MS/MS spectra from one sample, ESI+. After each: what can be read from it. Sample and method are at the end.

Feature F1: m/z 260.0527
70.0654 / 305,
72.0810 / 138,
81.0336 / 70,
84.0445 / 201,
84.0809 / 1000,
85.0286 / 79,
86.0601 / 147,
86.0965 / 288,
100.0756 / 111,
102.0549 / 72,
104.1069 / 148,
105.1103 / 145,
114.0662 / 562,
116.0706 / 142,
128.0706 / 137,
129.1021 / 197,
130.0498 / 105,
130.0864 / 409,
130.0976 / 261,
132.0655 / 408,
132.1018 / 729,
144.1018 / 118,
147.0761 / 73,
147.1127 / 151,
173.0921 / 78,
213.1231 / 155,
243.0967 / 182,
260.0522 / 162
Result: Best ion formula, uncertain: C6H15NO8P+. The call may need more than this one scan. It comes off at 0.3 min.
Structure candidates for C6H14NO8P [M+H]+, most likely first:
  glycero-3-phosphoserine, NC(COP(=O)(O)OCC(O)CO)C(=O)O, p=0.39
  other, p=0.61

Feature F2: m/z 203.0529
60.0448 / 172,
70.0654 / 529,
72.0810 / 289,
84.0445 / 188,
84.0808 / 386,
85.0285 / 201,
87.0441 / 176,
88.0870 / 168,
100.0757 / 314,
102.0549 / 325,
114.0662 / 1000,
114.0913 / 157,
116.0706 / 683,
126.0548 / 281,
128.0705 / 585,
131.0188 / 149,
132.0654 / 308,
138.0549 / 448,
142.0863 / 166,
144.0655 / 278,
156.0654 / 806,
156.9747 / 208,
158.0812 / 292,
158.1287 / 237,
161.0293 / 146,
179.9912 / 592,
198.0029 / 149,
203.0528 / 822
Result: Low-mass fragments fit 87.0441 C4H7O2+, 84.0445 C4H6NO+, 60.0448 C2H6NO+. It comes off at 0.3 min.

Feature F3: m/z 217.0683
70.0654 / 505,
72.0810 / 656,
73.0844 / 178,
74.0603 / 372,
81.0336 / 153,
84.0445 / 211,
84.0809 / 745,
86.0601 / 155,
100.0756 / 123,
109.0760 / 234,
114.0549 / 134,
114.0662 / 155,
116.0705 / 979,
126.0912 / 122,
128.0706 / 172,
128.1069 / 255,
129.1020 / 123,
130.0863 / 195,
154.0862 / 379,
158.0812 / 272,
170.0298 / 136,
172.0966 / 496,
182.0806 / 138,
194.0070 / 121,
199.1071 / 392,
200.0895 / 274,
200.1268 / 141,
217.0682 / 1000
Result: Low-mass fragments fit 114.0549 C5H8NO2+, 109.0760 C6H9N2+, 86.0601 C4H8NO+, 84.0445 C4H6NO+, 74.0603 C3H8NO+, 70.0654 C4H8N+. It comes off at 0.3 min.

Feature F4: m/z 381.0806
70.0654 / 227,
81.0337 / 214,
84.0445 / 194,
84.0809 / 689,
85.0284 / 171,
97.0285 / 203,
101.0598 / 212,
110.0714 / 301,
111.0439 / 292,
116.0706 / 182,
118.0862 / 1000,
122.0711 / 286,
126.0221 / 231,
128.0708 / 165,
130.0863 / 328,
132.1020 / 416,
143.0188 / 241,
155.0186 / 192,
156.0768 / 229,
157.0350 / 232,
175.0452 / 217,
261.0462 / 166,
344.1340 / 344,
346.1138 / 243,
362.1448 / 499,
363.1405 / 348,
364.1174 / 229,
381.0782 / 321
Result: Low-mass fragments fit 128.0708 C6H10NO2+, 118.0862 C5H12NO2+, 116.0706 C5H10NO2+, 85.0284 C4H5O2+, 84.0809 C5H10N+, 84.0445 C4H6NO+, 70.0654 C4H8N+. It comes off at 0.3 min.

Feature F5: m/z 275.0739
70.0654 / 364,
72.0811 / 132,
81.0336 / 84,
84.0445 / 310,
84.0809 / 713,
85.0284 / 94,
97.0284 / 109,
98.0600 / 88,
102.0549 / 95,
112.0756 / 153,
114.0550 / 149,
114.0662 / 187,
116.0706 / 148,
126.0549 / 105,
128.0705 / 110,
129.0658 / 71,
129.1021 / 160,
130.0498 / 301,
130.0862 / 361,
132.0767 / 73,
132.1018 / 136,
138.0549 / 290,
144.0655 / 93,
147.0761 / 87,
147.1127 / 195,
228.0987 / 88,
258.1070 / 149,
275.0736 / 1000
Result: Ion C10H12N4NaO4+, likely [M+Na]+ of C10H12N4O4; structure open. A better scan would help confirm this. It comes off at 0.3 min.
Structure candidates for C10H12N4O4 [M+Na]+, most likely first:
  Deoxyinosine, O=c1[nH]cnc2c1ncn2C1CC(O)C(CO)O1, p=0.23
  other, p=0.77

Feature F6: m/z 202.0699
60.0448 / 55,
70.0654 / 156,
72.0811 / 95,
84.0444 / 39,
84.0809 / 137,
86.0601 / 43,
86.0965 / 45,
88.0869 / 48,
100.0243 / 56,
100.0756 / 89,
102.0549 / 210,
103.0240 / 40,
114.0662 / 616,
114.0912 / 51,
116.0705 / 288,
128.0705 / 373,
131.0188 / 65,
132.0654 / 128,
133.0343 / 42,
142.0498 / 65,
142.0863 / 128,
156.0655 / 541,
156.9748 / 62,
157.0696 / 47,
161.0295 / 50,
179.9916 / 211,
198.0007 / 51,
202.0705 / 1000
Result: Ion C8H12NO5+, likely [M+H]+ of C8H11NO5; structure open. Likely class: Carboxylic acids and derivatives. It comes off at 0.3 min.

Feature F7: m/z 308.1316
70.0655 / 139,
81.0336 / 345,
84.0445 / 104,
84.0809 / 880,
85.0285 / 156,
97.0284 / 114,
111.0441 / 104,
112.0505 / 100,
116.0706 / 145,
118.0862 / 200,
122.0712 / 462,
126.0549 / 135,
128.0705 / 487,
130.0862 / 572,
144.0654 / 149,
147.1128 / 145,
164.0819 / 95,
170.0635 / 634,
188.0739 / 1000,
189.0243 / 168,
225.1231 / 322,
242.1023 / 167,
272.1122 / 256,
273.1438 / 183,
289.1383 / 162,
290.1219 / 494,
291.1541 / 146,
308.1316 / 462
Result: Candidate ion formulas, none certain: C16H22NO3S+ 0.39. Losses from the precursor: H2O to 290.1219. Low-mass fragments fit 147.1128 C6H15N2O2+, 144.0654 C6H10NO3+, 118.0862 C5H12NO2+, 116.0706 C5H10NO2+, 85.0285 C4H5O2+, 84.0809 C5H10N+, 84.0445 C4H6NO+, 70.0655 C4H8N+. It comes off at 0.3 min.

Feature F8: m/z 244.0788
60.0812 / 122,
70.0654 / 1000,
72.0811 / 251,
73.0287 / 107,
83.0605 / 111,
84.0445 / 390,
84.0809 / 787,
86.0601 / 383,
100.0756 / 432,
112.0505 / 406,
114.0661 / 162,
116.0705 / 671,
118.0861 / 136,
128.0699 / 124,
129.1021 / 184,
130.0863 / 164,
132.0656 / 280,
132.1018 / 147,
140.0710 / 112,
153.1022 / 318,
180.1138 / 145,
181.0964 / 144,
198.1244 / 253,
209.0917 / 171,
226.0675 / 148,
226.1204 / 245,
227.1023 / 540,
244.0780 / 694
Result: Ion C8H15NNaO6+, likely [M+Na]+ of C8H15NO6; structure open. A better scan would help confirm this. It comes off at 0.3 min.
Structure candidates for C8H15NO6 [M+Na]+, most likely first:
  N-acetylglucosamine, CC(=O)NC1C(O)OC(CO)C(O)C1O, p=0.43
  N-Acetyl-D-Mannosamine, CC(=O)NC(C=O)C(O)C(O)C(O)CO, p=0.07
  CN(C=O)C1C(O)OC(CO)C(O)C1O, p=0.06
  other, p=0.44

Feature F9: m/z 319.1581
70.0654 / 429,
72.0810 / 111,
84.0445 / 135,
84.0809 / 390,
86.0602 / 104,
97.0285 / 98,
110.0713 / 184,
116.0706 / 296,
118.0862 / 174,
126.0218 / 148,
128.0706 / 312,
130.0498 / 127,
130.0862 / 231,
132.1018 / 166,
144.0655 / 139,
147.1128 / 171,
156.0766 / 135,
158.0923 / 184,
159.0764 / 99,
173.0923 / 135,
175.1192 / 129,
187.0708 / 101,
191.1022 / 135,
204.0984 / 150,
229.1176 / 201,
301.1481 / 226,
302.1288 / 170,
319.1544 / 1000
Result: Losses from the precursor: H2O to 301.1481. Low-mass fragments fit 147.1128 C6H15N2O2+, 118.0862 C5H12NO2+, 116.0706 C5H10NO2+, 86.0602 C4H8NO+, 84.0809 C5H10N+, 84.0445 C4H6NO+, 72.0810 C4H10N+, 70.0654 C4H8N+. It comes off at 0.3 min.

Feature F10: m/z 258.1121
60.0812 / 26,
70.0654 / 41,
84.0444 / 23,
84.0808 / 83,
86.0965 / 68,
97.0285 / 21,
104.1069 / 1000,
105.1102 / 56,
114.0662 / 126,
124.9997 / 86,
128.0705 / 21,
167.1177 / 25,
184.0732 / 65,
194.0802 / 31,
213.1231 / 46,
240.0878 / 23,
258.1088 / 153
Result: Candidate ion formulas, none certain: C15H16NO3+ 0.42. Low-mass fragments fit 104.1069 C5H14NO+, 86.0965 C5H12N+, 84.0808 C5H10N+. It comes off at 0.3 min.

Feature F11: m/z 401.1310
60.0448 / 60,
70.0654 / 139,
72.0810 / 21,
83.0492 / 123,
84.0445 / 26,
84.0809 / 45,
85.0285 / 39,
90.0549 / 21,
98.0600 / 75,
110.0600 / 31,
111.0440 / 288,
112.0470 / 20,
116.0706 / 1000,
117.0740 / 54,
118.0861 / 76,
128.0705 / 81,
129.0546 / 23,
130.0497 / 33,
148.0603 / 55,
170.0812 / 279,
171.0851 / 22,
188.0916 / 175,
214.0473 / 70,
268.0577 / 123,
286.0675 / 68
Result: Candidate ion formulas, none certain: C15H21N4O9+ 0.26. Low-mass fragments fit 118.0861 C5H12NO2+, 116.0706 C5H10NO2+, 70.0654 C4H8N+, 60.0448 C2H6NO+. It comes off at 0.3 min.

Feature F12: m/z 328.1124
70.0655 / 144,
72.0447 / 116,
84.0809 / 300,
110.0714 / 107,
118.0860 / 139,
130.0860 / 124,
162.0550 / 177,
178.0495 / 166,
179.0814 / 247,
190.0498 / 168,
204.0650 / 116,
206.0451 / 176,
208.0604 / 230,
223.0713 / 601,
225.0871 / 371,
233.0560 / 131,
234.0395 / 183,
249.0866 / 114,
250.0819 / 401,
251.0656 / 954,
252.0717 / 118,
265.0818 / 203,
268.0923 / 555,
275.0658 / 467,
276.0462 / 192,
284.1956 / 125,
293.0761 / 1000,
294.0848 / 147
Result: Likely metal adduct ion. It comes off at 0.3 min.

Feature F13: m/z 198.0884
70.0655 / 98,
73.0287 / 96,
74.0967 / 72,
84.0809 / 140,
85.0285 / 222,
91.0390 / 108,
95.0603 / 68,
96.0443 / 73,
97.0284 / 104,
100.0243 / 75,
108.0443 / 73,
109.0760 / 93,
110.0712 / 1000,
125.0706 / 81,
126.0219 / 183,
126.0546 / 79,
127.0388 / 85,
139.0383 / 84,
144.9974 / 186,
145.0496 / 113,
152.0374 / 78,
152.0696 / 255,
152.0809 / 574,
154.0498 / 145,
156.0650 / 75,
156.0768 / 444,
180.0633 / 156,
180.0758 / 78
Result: Ion C8H12N3O3+, likely [M+H]+ of C8H11N3O3; structure open. Likely class: Carboxylic acids and derivatives. A better scan would help confirm this. It comes off at 0.3 min.
Structure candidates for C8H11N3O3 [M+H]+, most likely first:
  N-Acetylhistidine, CC(=O)NC(Cc1cnc[nH]1)C(=O)O, p=0.45
  other, p=0.55

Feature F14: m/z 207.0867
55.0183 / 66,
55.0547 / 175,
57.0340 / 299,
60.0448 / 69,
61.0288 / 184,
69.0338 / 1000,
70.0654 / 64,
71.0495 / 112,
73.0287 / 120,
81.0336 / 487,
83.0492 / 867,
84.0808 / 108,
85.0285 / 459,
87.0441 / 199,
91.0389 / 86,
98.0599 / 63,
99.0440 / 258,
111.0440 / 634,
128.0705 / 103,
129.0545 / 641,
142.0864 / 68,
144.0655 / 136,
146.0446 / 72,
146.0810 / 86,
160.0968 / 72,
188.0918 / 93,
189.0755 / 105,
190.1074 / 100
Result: Losses from the precursor: H2O to 189.0755, C6H10O4 to 61.0288. Low-mass fragments fit 144.0655 C6H10NO3+, 87.0441 C4H7O2+, 85.0285 C4H5O2+, 73.0287 C3H5O2+, 69.0338 C4H5O+, 61.0288 C2H5O2+, 57.0340 C3H5O+, 55.0547 C4H7+. It comes off at 0.3 min.

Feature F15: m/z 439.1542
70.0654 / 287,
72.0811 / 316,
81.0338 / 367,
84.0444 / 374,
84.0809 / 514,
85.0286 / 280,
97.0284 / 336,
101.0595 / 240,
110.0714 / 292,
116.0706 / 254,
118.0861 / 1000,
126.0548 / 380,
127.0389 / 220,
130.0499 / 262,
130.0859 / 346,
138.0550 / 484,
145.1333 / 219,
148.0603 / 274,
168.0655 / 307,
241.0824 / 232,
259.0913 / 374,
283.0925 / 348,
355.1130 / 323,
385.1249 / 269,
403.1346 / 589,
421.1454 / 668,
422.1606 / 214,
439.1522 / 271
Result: Assigned ions: 421.1454 C16H25N2O11+, 118.0861 C5H12NO2+. Best ion formula, uncertain: C16H27N2O12+. It comes off at 0.4 min.

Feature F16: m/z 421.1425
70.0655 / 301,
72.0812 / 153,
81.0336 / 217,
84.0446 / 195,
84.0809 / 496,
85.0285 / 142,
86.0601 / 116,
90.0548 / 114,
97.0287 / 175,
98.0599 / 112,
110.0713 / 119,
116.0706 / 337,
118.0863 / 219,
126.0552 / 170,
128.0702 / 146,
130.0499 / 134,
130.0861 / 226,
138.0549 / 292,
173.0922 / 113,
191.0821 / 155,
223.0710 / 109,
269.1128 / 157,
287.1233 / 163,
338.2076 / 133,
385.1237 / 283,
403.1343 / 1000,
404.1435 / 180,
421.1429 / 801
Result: Candidate ion formulas, none certain: C14H26N2NaO11+ 0.41; C16H25N2O11+ 0.41; C20H25N2O6S+ 0.15. Losses from the precursor: 2 H2O to 385.1237. Low-mass fragments fit 126.0552 C6H8NO2+, 118.0863 C5H12NO2+, 116.0706 C5H10NO2+, 97.0287 C5H5O2+, 84.0809 C5H10N+, 84.0446 C4H6NO+, 72.0812 C4H10N+, 70.0655 C4H8N+. It comes off at 0.4 min.

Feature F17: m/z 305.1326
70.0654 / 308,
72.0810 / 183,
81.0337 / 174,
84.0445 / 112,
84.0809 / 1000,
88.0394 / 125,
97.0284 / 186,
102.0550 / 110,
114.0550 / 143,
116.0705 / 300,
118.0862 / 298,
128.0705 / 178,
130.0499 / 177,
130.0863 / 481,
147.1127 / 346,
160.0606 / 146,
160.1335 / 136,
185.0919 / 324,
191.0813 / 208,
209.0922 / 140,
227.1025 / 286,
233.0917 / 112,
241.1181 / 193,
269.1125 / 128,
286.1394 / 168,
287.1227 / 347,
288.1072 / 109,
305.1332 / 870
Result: Best ion formula, uncertain: C12H21N2O7+. It comes off at 0.4 min.

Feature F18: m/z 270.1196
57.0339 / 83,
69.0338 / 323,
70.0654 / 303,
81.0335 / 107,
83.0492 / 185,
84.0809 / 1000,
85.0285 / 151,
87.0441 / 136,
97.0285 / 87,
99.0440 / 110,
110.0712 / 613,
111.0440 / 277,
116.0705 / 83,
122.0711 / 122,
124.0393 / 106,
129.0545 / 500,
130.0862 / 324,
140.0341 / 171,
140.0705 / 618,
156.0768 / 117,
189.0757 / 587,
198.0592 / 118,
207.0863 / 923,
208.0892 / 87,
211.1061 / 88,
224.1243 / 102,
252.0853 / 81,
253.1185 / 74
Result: Low-mass fragments fit 116.0705 C5H10NO2+, 87.0441 C4H7O2+, 85.0285 C4H5O2+, 84.0809 C5H10N+, 70.0654 C4H8N+, 69.0338 C4H5O+, 57.0339 C3H5O+. It comes off at 0.4 min.

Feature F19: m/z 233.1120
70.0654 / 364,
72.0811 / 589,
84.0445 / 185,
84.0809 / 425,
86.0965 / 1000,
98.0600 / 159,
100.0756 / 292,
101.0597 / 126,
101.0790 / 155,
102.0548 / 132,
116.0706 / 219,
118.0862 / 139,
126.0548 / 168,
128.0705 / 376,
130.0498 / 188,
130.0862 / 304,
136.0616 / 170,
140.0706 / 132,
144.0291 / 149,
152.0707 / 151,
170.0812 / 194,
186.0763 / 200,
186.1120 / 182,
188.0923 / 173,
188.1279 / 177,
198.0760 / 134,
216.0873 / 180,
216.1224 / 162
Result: Ion C9H17N2O5+, likely [M+H]+ of C9H16N2O5; structure open. It comes off at 0.4 min.

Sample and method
Species: Mus musculus
Mass spectrometer: Q Exactive
Preparation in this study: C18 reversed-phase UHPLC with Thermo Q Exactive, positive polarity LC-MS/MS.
Study design: Untargeted metabolomics of mice exposed to sleep disruption.
Sample: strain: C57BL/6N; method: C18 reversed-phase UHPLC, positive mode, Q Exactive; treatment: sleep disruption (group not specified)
Project: ONR MouseStudy
Accession: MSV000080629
